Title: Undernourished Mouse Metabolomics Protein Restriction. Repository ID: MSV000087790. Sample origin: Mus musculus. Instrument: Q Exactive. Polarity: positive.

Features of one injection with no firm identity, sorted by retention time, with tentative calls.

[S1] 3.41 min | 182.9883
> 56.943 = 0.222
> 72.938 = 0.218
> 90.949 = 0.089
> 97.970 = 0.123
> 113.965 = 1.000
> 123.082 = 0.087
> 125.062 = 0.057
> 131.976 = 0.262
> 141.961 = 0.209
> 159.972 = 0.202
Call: Likely inorganic or metal-containing ion. Estimated probability 0.80.

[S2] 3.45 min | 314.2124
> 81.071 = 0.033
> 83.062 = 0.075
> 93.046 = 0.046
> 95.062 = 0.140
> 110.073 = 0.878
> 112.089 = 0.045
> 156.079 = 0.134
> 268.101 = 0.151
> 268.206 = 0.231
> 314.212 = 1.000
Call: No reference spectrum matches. Ranked ion formulas (unconfirmed): C20H28NO2+ (score 0.87, explains 41%). Top candidate: [M+H]+ of C20H27NO2. Precursor loses CH2O2 to 268.206.

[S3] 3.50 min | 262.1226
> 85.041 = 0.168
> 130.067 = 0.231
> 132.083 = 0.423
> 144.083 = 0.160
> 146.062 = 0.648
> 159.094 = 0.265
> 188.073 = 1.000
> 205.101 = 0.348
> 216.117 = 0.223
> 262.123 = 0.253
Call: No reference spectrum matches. No confident formula. Precursor loses CH2O2 to 216.117.

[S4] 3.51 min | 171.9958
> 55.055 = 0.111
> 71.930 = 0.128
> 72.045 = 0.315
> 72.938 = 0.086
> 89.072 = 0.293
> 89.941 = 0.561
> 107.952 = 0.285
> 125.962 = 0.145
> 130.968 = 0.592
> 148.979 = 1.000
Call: Likely inorganic or metal-containing ion. Estimated probability 0.80.

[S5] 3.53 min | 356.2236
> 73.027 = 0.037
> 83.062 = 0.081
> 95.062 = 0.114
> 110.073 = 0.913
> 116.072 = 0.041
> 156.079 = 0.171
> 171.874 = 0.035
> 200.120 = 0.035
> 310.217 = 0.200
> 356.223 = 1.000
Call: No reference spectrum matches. Ranked ion formulas (unconfirmed): C22H30NO3+ (score 0.31, explains 45%). Precursor loses CH2O2 to 310.217.

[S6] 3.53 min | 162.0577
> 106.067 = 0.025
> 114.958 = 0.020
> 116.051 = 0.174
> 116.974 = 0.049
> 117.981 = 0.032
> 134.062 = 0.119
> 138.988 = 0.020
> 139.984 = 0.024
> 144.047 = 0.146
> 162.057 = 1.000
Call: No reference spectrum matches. No confident formula. Precursor loses H2O to 144.047, CO to 134.062, CH2O2 to 116.051.

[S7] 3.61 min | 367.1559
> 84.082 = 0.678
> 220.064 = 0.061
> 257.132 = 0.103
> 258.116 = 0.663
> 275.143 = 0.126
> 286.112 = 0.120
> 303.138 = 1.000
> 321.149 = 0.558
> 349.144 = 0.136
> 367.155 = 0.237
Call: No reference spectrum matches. No confident formula. Precursor loses H2O to 349.144, CH2O2 to 321.149, CH2O2 + H2O to 303.138.

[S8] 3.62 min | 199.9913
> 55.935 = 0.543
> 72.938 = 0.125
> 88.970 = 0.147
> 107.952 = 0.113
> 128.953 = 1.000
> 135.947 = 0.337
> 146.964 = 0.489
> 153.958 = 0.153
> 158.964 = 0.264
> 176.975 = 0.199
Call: Likely inorganic or metal-containing ion. Estimated probability 0.80.

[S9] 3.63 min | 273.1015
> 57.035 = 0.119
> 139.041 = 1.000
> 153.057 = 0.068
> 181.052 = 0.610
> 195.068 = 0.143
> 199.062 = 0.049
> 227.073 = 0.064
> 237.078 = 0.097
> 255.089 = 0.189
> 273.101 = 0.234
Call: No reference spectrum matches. Ranked ion formulas (unconfirmed): C18H13N2O+ (score 0.49, explains 51%). Precursor loses H2O to 255.089.

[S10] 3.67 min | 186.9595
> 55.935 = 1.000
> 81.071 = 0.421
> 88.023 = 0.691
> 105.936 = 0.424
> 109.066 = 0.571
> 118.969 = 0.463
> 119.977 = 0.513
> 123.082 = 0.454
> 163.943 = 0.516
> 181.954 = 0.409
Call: Likely inorganic or metal-containing ion. Estimated probability 0.80.

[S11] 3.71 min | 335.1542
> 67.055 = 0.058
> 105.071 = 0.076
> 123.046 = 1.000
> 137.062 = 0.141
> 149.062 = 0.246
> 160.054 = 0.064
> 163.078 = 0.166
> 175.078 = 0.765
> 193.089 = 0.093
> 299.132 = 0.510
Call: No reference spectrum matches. Ranked ion formulas (unconfirmed): C16H23N4O2S+ (score 0.25, explains 82%). Precursor loses 2 H2O to 299.132.

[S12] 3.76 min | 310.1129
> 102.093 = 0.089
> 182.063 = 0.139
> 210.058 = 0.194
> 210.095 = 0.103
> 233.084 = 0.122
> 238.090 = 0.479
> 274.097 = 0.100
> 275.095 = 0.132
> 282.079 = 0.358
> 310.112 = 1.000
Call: Tentative composition C15H20NO4S+. Estimated probability 0.63.
Fragment ions: 182.063: C9H12NOS+ loss of C6H8O3; 210.058: C10H12NO2S+ loss of C5H8O2; 210.095: C11H16NOS+ loss of C4H4O3; 233.084: C10H17O4S+ loss of C5H3N; 238.090: C12H16NO2S+ loss of C3H4O2; 282.079: C13H16NO4S+ loss of C2H4; 310.112: precursor

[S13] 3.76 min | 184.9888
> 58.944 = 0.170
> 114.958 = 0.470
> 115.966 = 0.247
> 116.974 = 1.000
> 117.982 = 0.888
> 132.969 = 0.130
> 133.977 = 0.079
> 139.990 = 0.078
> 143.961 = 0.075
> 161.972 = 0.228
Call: Likely inorganic or metal-containing ion. Estimated probability 0.80.

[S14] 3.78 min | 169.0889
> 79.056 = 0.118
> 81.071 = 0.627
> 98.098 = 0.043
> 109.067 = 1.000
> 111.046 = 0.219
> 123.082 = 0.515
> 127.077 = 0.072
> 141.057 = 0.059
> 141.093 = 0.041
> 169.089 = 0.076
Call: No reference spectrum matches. No confident formula. Precursor loses CH2O2 to 123.082, C2H4O2 to 109.067.

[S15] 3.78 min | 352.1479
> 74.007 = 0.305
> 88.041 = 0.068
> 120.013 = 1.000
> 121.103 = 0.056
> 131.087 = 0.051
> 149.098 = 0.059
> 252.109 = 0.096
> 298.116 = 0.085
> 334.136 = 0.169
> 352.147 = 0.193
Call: Tentative composition C17H20F2N3O3+. This scan alone may not settle the call. Estimated probability 0.66.
Fragment ions: 121.103: C6H14FO+; 131.087: C7H12FO+; 298.116: C17H14F2N3+ loss of 3 H2O; 334.136: C17H18F2N3O2+ loss of H2O; 352.147: precursor

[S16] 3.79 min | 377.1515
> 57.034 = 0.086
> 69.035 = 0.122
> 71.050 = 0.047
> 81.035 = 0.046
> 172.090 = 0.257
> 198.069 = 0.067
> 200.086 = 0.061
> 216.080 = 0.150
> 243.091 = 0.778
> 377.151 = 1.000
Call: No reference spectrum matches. Ranked ion formulas (unconfirmed): C19H22FN2O5+ (score 0.50, explains 55%).

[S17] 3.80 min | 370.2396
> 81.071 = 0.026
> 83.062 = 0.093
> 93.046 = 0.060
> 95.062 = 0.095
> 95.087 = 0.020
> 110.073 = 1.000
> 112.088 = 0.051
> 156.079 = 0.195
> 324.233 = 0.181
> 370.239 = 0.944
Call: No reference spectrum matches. Ranked ion formulas (unconfirmed): C23H32NO3+ (score 0.40, explains 43%). Precursor loses CH2O2 to 324.233.

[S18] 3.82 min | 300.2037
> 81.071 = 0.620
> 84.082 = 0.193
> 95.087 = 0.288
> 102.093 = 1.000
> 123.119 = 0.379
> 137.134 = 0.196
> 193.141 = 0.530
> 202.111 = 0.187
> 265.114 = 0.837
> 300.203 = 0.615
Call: Tentative composition C13H26N5O3+. This spectrum alone may not be enough to confirm it.

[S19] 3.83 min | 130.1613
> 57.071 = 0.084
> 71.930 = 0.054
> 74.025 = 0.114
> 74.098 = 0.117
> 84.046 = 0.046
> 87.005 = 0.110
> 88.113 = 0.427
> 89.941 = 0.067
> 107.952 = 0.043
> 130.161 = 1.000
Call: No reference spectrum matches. No confident formula. Precursor loses C3H6 to 88.113, C4H8 to 74.098.

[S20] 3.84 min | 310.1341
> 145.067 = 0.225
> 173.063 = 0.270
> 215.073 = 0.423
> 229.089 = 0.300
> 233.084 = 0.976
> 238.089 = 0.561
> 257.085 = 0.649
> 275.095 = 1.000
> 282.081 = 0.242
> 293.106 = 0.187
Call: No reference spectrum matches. No confident formula. Precursor loses NH3 to 293.106.

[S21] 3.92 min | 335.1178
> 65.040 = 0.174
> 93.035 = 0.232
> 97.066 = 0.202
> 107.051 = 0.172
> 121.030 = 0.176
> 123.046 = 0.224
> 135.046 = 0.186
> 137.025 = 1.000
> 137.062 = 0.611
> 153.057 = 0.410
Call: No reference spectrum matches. Ranked ion formulas (unconfirmed): C15H19N4O3S+ (score 0.43, explains 83%).

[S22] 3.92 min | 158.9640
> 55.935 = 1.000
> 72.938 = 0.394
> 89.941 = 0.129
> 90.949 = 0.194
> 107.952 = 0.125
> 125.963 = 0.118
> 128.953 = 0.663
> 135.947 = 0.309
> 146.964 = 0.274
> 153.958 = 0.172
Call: Likely inorganic or metal-containing ion. Estimated probability 0.80.

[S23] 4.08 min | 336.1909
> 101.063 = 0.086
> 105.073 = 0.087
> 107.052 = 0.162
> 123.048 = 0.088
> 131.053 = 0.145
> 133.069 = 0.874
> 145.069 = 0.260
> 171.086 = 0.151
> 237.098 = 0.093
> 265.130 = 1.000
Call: Tentative composition C17H26N3O4+. This scan alone may not settle the call. Much of the strong signal is not assigned to this ion.

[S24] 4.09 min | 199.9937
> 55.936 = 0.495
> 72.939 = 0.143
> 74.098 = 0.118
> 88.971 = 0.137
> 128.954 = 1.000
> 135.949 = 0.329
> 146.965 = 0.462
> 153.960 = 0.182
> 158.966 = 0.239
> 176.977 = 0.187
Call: Likely inorganic or metal-containing ion. Estimated probability 0.80.

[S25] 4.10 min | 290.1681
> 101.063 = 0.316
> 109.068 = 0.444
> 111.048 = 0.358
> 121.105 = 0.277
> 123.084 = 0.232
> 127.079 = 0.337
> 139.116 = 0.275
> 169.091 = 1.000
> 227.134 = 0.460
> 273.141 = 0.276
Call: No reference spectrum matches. No confident formula. Precursor loses NH3 to 273.141.

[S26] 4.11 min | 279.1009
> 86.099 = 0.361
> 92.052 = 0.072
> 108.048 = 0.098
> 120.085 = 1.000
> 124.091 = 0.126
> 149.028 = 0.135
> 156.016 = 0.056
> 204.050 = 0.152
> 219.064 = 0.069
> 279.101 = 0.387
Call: Tentative composition C10H19N2O5S+. This spectrum alone may not be enough to confirm it. Estimated probability 0.73.
Fragment ions: 92.052: C3H10NS+ loss of C7H9NO5; 108.048: C3H10NOS+ loss of C7H9NO4; 120.085: C5H14NS+ loss of C5H5NO5; 279.101: precursor
Possible structures for C10H18N2O5S [M+H]+ (probability): Met-Glu, CSCCC(N)C(=O)NC(CCC(=O)O)C(=O)O (0.32); something else (0.68)

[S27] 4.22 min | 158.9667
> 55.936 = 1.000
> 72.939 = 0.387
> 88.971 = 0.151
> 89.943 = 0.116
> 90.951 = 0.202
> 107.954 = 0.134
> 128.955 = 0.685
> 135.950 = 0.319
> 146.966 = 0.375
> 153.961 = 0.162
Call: Likely inorganic or metal-containing ion. Estimated probability 0.80.

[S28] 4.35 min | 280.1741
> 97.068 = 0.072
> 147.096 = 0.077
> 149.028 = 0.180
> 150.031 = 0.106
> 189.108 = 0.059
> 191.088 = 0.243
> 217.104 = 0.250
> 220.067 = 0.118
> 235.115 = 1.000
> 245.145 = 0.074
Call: Tentative composition C12H26NO6+. This scan alone may not settle the call. Much of the strong signal is not assigned to this ion.

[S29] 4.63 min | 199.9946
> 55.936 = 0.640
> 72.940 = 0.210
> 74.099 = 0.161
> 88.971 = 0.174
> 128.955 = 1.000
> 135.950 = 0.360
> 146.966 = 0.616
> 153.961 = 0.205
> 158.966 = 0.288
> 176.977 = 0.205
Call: Likely inorganic or metal-containing ion. Estimated probability 0.80.

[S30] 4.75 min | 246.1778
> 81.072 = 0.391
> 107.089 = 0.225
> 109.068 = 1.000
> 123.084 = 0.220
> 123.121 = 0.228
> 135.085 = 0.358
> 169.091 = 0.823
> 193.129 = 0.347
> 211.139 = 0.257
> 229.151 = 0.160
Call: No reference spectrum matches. No confident formula. Precursor loses NH3 to 229.151, H2O + NH3 to 211.139.

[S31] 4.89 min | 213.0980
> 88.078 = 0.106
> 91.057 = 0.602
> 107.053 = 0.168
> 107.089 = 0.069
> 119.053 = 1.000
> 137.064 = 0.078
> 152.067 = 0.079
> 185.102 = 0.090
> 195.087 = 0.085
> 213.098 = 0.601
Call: Tentative composition C8H13N4O3+. This spectrum alone may not be enough to confirm it. Much of the strong signal is not assigned to this ion.

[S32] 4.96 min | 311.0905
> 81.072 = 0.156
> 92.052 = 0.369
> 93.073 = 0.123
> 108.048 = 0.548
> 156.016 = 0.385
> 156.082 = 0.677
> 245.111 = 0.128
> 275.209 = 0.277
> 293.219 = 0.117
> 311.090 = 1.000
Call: Tentative composition C18H15O5+. This spectrum alone may not be enough to confirm it. Much of the strong signal is not assigned to this ion.

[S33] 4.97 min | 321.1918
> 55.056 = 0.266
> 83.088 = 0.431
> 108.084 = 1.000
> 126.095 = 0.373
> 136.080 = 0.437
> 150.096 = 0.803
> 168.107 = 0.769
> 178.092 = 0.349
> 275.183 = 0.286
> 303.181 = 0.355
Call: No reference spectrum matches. No confident formula. Precursor loses H2O to 303.181.

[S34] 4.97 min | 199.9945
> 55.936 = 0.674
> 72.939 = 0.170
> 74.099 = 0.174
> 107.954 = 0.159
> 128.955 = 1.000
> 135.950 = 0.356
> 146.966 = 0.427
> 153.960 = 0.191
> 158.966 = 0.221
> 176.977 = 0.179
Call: Likely inorganic or metal-containing ion. Estimated probability 0.80.
